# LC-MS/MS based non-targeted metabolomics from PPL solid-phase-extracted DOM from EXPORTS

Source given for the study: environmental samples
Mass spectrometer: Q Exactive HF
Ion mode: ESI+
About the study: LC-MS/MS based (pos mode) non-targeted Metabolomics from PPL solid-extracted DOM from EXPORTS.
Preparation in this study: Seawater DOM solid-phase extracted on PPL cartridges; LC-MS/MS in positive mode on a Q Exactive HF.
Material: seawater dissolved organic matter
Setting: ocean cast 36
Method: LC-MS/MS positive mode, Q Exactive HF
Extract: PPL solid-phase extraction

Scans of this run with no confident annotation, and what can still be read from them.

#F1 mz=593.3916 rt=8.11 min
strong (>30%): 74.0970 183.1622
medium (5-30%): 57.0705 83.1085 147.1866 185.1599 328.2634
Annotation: Small ions: 74.0970 C4H12N+, 57.0705 C4H9+.

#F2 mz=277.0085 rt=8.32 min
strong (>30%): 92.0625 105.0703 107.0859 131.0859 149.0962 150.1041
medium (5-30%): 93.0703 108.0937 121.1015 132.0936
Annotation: No annotation.

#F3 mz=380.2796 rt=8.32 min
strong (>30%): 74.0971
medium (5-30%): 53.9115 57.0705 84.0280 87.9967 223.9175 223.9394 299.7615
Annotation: Ion C22H38NO4+, likely [M+H]+ of C22H37NO4; structure open.
Fragment ions: 74.0971 = C4H12N+; 57.0705 = C4H9+

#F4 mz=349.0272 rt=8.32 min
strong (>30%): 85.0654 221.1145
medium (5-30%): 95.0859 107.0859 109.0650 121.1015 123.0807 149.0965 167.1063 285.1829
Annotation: Small ions: 123.0807 C8H11O+, 121.1015 C9H13+, 109.0650 C7H9O+, 107.0859 C8H11+, 95.0859 C7H11+, 85.0654 C5H9O+.

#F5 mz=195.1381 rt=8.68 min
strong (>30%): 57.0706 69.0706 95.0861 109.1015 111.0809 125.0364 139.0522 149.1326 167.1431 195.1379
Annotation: Ion C12H19O2+, likely [M+H]+ of C12H18O2; structure open.
Fragment ions: 195.1379 = C12H19O2+ precursor; 167.1431 = C11H19O+ (CO lost); 149.1326 = C11H17+ (CH2O2 lost); 111.0809 = C7H11O+ (C5H8O lost); 109.1015 = C8H13+ (C4H6O2 lost); 95.0861 = C7H11+; 69.0706 = C5H9+; 57.0706 = C4H9+
Chance of each structure for C12H18O2 [M+H]+: (4-prop-1-en-2-ylcyclohexen-1-yl)methyl acetate, C=C(C)C1CC=C(COC(C)=O)CC1, p=0.15; none of these, p=0.85

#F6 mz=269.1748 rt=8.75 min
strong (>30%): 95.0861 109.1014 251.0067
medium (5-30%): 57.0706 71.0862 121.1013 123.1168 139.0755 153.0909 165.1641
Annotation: Composition C15H25O4+; not identified further.
Fragment ions: 165.1641 = C12H21+; 153.0909 = C9H13O2+; 139.0755 = C8H11O2+; 123.1168 = C9H15+; 121.1013 = C9H13+; 109.1014 = C8H13+; 95.0861 = C7H11+; 71.0862 = C5H11+; 57.0706 = C4H9+

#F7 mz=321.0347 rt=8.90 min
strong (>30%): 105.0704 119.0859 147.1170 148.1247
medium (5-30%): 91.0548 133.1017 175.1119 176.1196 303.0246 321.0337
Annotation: Mass differences fit H2O to 303.0246. Small ions: 119.0859 C9H11+, 105.0704 C8H9+, 91.0548 C7H7+. Commonly read as 91.0548 (benzyl or tropylium), though other structures fit.

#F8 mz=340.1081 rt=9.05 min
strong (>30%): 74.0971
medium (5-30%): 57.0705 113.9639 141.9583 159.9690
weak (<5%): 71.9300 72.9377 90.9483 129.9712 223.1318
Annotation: Small ions: 74.0971 C4H12N+, 57.0705 C4H9+.

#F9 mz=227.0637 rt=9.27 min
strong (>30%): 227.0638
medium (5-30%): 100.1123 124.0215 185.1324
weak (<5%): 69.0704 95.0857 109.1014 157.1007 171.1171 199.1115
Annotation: Unknown.

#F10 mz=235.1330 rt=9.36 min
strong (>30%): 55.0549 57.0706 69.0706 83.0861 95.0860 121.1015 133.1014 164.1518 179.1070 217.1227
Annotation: Ion C14H19O3+, likely [M+H]+ of C14H18O3; structure open.
Fragment ions: 217.1227 = C14H17O2+ (H2O lost); 179.1070 = C11H15O2+ (C3H4O lost); 133.1014 = C10H13+; 121.1015 = C9H13+; 95.0860 = C7H11+; 83.0861 = C6H11+; 69.0706 = C5H9+; 57.0706 = C4H9+; 55.0549 = C4H7+

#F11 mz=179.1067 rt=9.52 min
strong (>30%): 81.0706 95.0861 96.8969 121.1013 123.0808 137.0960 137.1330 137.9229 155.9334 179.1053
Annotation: Ion C11H15O2+, likely [M+H]+ of C11H14O2; structure open.
Fragment ions: 179.1053 = C11H15O2+ precursor; 137.0960 = C9H13O+ (C2H2O lost); 123.0808 = C8H11O+ (C3H4O lost); 121.1013 = C9H13+ (C2H2O2 lost); 95.0861 = C7H11+ (C4H4O2 lost); 81.0706 = C6H9+ (C5H6O2 lost)

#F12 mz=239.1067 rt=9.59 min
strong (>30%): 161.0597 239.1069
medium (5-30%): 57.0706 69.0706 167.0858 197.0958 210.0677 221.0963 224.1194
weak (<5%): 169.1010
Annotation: Ion C16H15O2+, likely [M+H]+ of C16H14O2; structure open.
Fragment ions: 239.1069 = C16H15O2+ precursor; 221.0963 = C16H13O+ (H2O lost); 210.0677 = C14H10O2+•; 197.0958 = C14H13O+ (C2H2O lost); 169.1010 = C13H13+ (C3H2O2 lost); 167.0858 = C13H11+ (C3H4O2 lost); 161.0597 = C10H9O2+ (C6H6 lost); 69.0706 = C5H9+; 57.0706 = C4H9+

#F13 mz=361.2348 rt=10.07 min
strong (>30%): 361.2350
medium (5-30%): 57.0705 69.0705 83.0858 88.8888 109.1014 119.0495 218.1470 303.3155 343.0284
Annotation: Composition C20H34NaO4+; not identified further. This ion alone may not settle the call.

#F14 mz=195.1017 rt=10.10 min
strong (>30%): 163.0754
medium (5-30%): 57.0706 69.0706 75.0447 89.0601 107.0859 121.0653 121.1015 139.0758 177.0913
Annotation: Ion C11H15O3+, likely [M+H]+ of C11H14O3; structure open.
Fragment ions: 177.0913 = C11H13O2+ (H2O lost); 163.0754 = C10H11O2+ (CH4O lost); 139.0758 = C8H11O2+ (C3H4O lost); 121.1015 = C9H13+ (C2H2O3 lost); 121.0653 = C8H9O+ (C3H6O2 lost); 107.0859 = C8H11+ (C3H4O3 lost); 75.0447 = C3H7O2+; 69.0706 = C5H9+; 57.0706 = C4H9+

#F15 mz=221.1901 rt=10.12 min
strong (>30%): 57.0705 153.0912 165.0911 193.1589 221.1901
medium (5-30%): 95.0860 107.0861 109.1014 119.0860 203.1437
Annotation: Ion C15H25O+, likely [M+H]+ of C15H24O; structure open.
Fragment ions: 221.1901 = C15H25O+ precursor; 193.1589 = C13H21O+ (C2H4 lost); 119.0860 = C9H11+; 109.1014 = C8H13+; 107.0861 = C8H11+; 95.0860 = C7H11+; 57.0705 = C4H9+

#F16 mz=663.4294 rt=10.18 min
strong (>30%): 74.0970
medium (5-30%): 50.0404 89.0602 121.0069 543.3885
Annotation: Small ions: 89.0602 C4H9O2+, 74.0970 C4H12N+.

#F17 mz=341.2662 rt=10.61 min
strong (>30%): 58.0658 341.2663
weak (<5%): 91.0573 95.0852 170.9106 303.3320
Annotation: Composition C18H38NaO4+; not identified further. This ion alone may not settle the call.

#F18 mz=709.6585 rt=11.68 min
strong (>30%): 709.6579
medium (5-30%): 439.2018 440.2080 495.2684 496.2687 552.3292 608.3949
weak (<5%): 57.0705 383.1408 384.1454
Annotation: Small ions: 57.0705 C4H9+.

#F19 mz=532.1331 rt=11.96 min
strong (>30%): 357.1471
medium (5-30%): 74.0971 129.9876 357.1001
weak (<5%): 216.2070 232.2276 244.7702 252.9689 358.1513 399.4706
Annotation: Small ions: 74.0971 C4H12N+.
